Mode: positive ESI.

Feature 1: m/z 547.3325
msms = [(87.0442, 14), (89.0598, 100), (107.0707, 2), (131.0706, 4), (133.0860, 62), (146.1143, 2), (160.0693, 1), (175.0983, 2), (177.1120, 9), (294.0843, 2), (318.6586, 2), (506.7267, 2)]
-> Fragments: 177.1120 C8H17O4+, 133.0860 C6H13O3+, 89.0598 C4H9O2+, 87.0442 C4H7O2+. Likely dodecaethylene glycol, OCCOCCOCCOCCOCCOCCOCCOCCOCCOCCOCCOCCO (C24H50O13, [M+H]+). Observed at 271 s.
Possible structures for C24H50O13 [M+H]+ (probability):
  dodecaethylene glycol, OCCOCCOCCOCCOCCOCCOCCOCCOCCOCCOCCOCCO 0.84
  not listed 0.16

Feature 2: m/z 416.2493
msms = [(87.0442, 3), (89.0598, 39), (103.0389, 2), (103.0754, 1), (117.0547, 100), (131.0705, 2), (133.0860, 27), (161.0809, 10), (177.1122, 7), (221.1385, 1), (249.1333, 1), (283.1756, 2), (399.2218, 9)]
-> Fragments: 399.2218 C17H35O10+, 177.1122 C8H17O4+, 161.0809 C7H13O4+, 133.0860 C6H13O3+, 117.0547 C5H9O3+, 89.0598 C4H9O2+. [M+NH4]+ of C17H34O10; a weak lead is COC(=O)COCCOCCOCCOCCOCCOCCOCCO or something close to it. Class: Carboxylic acids and derivatives. Observed at 267 s.
Possible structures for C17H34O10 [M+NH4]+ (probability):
  COC(=O)COCCOCCOCCOCCOCCOCCOCCO 0.38
  not listed 0.62

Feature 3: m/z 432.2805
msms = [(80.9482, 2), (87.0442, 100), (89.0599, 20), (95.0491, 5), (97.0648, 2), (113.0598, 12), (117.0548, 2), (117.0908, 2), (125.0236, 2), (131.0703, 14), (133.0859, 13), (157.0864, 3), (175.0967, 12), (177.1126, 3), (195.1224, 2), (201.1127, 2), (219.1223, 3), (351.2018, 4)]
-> Peaks explained: 131.0703 C6H11O3+, 89.0599 C4H9O2+, 87.0442 C4H7O2+. Likely Nonaethylene glycol, OCCOCCOCCOCCOCCOCCOCCOCCOCCO (C18H38O10, [M+NH4]+). Class: Organooxygen compounds. Observed at 274 s.
Possible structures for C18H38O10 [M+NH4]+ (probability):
  Nonaethylene glycol, OCCOCCOCCOCCOCCOCCOCCOCCOCCO 0.79
  not listed 0.21

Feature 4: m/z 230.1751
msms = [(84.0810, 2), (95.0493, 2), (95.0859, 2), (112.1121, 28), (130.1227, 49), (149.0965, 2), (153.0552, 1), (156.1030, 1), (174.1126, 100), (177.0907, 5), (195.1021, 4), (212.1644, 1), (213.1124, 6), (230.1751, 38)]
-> Precursor loses C4H8 to 174.1126. Likely Icaridin, CCC(C)OC(=O)N1CCCCC1CCO (C12H23NO3, [M+H]+). Observed at 281 s.
Possible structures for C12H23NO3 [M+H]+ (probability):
  Icaridin, CCC(C)OC(=O)N1CCCCC1CCO 0.81
  not listed 0.19

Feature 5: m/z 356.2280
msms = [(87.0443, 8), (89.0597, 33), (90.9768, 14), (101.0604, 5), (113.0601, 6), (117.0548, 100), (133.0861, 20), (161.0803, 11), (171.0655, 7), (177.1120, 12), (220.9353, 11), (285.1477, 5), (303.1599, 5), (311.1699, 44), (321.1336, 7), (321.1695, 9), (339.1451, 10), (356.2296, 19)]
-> Precursor loses C2H7N to 311.1699. C15H34NO8+; most likely C15H30O8 as [M+NH4]+. No structure assigned. Observed at 232 s.
Possible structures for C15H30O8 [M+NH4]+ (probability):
  CCOC(=O)CCOCCOCCOCCOCCOCCO 0.49
  not listed 0.51

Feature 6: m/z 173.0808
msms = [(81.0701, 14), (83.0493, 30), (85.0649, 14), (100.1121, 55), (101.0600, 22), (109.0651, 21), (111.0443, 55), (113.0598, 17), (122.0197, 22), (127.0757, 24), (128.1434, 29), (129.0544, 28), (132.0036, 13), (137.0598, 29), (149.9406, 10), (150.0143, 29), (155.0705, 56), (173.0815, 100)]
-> Precursor loses H2O to 155.0705, 2 H2O to 137.0598, CH2O2 to 127.0757, CH2O2 + H2O to 109.0651. By mass alone: 81.0701 C6H9+. Formula: undetermined. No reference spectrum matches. Observed at 287 s.

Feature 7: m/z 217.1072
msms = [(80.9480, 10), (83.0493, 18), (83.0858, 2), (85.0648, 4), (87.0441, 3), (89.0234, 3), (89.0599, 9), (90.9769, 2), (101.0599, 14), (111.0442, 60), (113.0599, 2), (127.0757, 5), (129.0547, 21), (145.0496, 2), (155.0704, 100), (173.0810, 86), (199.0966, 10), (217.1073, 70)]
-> Precursor loses H2O to 199.0966. Fragments: 173.0810 C8H13O4+, 155.0704 C8H11O3+, 111.0442 C6H7O2+. [M+H]+ of C10H16O5; a weak lead is Lactone G (AA-DEG), O=C1CCCCC(=O)OCCOCCO1 or something close to it. Observed at 257 s.
Possible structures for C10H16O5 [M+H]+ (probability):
  Lactone G (AA-DEG), O=C1CCCCC(=O)OCCOCCO1 0.44
  not listed 0.56

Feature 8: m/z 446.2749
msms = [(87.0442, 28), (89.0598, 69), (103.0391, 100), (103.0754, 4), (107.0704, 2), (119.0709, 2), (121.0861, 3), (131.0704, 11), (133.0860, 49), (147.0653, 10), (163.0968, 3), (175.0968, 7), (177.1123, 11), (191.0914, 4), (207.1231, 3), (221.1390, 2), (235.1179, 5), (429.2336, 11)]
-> Tentative composition C22H40NO8+. A better scan would help confirm this. Observed at 240 s.

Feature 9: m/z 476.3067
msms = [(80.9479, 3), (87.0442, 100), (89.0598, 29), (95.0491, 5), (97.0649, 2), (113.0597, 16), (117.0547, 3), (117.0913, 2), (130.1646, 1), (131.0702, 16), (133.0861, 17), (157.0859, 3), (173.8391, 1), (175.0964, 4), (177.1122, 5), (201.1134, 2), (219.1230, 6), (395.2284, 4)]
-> Fragment formulas: 219.1230 C10H19O5+, 133.0861 C6H13O3+, 131.0702 C6H11O3+, 113.0597 C6H9O2+, 89.0598 C4H9O2+, 87.0442 C4H7O2+. Likely decaethylene glycol, OCCOCCOCCOCCOCCOCCOCCOCCOCCOCCO (C20H42O11, [M+NH4]+). Observed at 287 s.
Possible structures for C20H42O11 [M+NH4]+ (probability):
  decaethylene glycol, OCCOCCOCCOCCOCCOCCOCCOCCOCCOCCO 0.73
  COC(COCCOCCOCCOCCOCCOCCOCCOCCO)OC 0.03
  not listed 0.24

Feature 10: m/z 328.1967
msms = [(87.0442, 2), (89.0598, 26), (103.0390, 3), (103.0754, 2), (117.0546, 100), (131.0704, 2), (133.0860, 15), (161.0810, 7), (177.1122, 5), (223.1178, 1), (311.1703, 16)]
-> Precursor loses NH3 to 311.1703. Peaks explained: 117.0546 C5H9O3+, 89.0598 C4H9O2+. Likely COC(=O)COCCOCCOCCOCCOCCO (C13H26O8, [M+NH4]+). Observed at 233 s.
Possible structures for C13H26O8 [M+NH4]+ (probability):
  COC(=O)COCCOCCOCCOCCOCCO 0.73
  not listed 0.27

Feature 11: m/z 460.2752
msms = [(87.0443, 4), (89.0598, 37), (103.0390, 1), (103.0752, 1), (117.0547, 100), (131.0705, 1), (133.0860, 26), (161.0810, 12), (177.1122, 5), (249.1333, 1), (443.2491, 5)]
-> Likely COC(=O)COCCOCCOCCOCCOCCOCCOCCOCCO (C19H38O11, [M+NH4]+). Observed at 278 s.
Possible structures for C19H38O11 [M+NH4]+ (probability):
  COC(=O)COCCOCCOCCOCCOCCOCCOCCOCCO 0.74
  O=C(O)CCOCCOCCOCCOCCOCCOCCOCCOCCO 0.05
  not listed 0.21

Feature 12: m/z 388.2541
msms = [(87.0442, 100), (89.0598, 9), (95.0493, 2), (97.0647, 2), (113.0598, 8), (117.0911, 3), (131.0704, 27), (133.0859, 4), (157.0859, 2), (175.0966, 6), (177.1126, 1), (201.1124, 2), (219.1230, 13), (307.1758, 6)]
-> C16H38NO9+; most likely C16H34O9 as [M+NH4]+. No structure assigned. A better scan would help confirm this. Observed at 263 s.
Possible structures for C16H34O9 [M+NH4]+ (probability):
  Octaethylene glycol, OCCOCCOCCOCCOCCOCCOCCOCCO 0.30
  COC(COCCOCCOCCOCCOCCOCCO)OC 0.12
  not listed 0.58

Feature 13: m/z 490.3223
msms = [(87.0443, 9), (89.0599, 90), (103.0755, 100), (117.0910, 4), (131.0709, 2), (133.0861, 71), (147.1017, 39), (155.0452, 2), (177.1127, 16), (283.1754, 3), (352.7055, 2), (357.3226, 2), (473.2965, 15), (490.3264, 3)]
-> Precursor loses NH3 to 473.2965. Likely COCCOCCOCCOCCOCCOCCOCCOCCOCCOCCO (C21H44O11, [M+NH4]+). Observed at 279 s.
Possible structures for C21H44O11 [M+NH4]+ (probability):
  COCCOCCOCCOCCOCCOCCOCCOCCOCCOCCO 0.75
  not listed 0.25

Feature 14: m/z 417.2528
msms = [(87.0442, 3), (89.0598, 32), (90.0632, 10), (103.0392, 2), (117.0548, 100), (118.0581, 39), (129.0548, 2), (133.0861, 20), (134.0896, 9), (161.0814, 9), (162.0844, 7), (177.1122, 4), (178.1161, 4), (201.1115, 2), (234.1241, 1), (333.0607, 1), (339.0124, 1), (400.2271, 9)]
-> Tentative composition C17H38NO10+. What was isolated is the M+1 isotope of that ion. Observed at 264 s.

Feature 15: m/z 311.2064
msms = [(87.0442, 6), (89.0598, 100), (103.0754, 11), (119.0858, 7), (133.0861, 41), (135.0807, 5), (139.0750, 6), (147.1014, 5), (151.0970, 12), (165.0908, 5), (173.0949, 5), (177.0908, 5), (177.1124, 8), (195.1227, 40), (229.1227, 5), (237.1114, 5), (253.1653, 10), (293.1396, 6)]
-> C14H31O7+; most likely C14H30O7 as [M+H]+. No structure assigned. Observed at 242 s.

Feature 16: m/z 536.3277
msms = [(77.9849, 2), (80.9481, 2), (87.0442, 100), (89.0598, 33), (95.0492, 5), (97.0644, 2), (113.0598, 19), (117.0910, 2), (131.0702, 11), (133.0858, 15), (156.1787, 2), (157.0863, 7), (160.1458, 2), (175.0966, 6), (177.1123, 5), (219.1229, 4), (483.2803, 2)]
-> C22H50NO13+; most likely C22H46O13 as [M+NH4]+. No structure assigned. Observed at 246 s.

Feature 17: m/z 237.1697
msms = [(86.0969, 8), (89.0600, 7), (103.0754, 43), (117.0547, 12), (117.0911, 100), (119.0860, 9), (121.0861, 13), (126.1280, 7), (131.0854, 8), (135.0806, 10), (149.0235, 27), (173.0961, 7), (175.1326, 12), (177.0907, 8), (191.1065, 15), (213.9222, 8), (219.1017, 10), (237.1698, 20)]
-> Fragments: 175.1326 C9H19O3+, 135.0806 C9H11O+, 121.0861 C5H13O3+, 117.0911 C6H13O2+, 117.0547 C5H9O3+, 103.0754 C5H11O2+. Tentative composition C11H25O5+. Observed at 238 s.

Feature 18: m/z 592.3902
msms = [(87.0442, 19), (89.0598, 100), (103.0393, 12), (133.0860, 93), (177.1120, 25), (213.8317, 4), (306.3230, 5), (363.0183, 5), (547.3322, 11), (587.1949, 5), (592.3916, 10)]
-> Precursor loses C2H7N to 547.3322. C26H58NO13+; most likely C26H54O13 as [M+NH4]+. No structure assigned. Observed at 271 s.
Possible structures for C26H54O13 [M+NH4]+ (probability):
  CCOCCOCCOCCOCCOCCOCCOCCOCCOCCOCCOCCOCCO 0.30
  OCCOCCOCCOCCOCCOCCCCOCCOCCOCCOCCOCCOCCO 0.05
  not listed 0.65

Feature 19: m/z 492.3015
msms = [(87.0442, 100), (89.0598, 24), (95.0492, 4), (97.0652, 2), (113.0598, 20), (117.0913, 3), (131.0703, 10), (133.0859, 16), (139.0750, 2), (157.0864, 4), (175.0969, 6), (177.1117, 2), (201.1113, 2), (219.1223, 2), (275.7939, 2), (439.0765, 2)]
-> [M+NH4]+ of C20H42O12; a weak lead is OCCOCCOCCOCCOCCOOCCOCCOCCOCCOCCO or something close to it. Observed at 234 s.
Possible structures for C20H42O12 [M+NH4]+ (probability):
  OCCOCCOCCOCCOCCOOCCOCCOCCOCCOCCO 0.20
  not listed 0.80

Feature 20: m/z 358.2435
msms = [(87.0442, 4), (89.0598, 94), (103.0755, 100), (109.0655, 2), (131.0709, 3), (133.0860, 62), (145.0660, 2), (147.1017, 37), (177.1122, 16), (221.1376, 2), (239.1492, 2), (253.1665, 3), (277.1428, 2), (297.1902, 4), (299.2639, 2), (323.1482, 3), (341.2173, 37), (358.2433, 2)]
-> Precursor loses NH3 to 341.2173. Tentative composition C15H36NO8+. A better scan would help confirm this. Observed at 235 s.
Possible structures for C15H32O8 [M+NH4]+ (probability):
  COCCOCCOCCOCCOCCOCCOCCO 0.32
  not listed 0.68

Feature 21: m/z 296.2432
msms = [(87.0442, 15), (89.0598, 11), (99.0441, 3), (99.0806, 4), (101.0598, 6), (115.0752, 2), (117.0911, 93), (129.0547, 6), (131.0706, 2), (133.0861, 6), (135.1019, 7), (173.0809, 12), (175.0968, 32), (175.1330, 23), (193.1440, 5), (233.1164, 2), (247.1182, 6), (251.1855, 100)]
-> Precursor loses C2H7N to 251.1855. Fragment formulas: 251.1855 C12H27O5+, 135.1019 C6H15O3+, 133.0861 C6H13O3+, 117.0911 C6H13O2+, 89.0598 C4H9O2+, 87.0442 C4H7O2+. [M+NH4]+ of C14H30O5; best candidate, uncertain: CCOCC(C)OCC(C)OCC(C)OCC(C)O. Observed at 275 s.
Possible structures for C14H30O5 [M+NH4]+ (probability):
  CCOCC(C)OCC(C)OCC(C)OCC(C)O 0.59
  2-[2-[2-(2-ethoxypropoxy)propoxy]propoxy]propan-1-ol, CCOC(C)COC(C)COC(C)COC(C)CO 0.06
  not listed 0.35

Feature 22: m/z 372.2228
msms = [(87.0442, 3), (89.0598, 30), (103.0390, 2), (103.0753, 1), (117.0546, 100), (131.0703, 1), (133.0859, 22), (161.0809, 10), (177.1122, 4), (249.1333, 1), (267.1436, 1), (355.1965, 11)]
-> Precursor loses NH3 to 355.1965. Likely COC(=O)COCCOCCOCCOCCOCCOCCO (C15H30O9, [M+NH4]+). Observed at 251 s.
Possible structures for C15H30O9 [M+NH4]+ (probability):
  COC(=O)COCCOCCOCCOCCOCCOCCO 0.73
  O=C(O)CCOCCOCCOCCOCCOCCOCCO 0.05
  not listed 0.22

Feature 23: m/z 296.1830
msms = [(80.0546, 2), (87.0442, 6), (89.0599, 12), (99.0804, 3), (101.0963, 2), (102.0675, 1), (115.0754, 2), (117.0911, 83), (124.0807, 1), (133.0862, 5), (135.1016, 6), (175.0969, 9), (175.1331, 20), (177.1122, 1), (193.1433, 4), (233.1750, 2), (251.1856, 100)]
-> Tentative composition C14H27NNaO4+. Another ion of the same compound would help confirm this. Observed at 280 s.

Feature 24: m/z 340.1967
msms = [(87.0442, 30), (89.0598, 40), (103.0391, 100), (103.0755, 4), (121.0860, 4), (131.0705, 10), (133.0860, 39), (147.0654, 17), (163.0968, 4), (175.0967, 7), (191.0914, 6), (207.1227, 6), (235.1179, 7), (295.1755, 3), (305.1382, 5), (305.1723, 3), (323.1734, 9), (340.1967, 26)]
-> Fragment formulas: 133.0860 C6H13O3+, 103.0391 C4H7O3+, 89.0598 C4H9O2+, 87.0442 C4H7O2+. [M+NH4]+ of C14H26O8; best candidate, uncertain: 1,4,7,10,13,16,19-heptaoxacyclohenicosan-2-one, O=C1COCCOCCOCCOCCOCCOCCO1. Observed at 250 s.
Possible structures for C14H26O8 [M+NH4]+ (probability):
  1,4,7,10,13,16,19-heptaoxacyclohenicosan-2-one, O=C1COCCOCCOCCOCCOCCOCCO1 0.64
  not listed 0.36

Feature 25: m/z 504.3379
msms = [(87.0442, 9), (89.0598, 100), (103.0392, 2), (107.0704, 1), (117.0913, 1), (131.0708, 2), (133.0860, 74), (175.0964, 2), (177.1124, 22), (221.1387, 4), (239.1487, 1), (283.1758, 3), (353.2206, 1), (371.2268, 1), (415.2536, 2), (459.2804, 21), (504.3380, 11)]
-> Precursor loses C2H7N to 459.2804. [M+NH4]+ of C22H46O11; a weak lead is OCCOCCOCCOCCOCCCCOCCOCCOCCOCCOCCO or something close to it. Observed at 248 s.
Possible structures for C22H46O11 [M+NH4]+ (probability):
  CCOCCOCCOCCOCCOCCOCCOCCOCCOCCOCCO 0.30
  OCCOCCOCCOCCOCCCCOCCOCCOCCOCCOCCO 0.03
  not listed 0.67

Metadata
Source given for the study: environmental samples
Acquired on: Q Exactive
Study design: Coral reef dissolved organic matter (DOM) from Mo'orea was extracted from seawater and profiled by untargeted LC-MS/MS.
Material: seawater DOM (PPL extract)
Setting: coral reef, Mo'orea
Method: Q Exactive LC-MS/MS, PPL extract
Data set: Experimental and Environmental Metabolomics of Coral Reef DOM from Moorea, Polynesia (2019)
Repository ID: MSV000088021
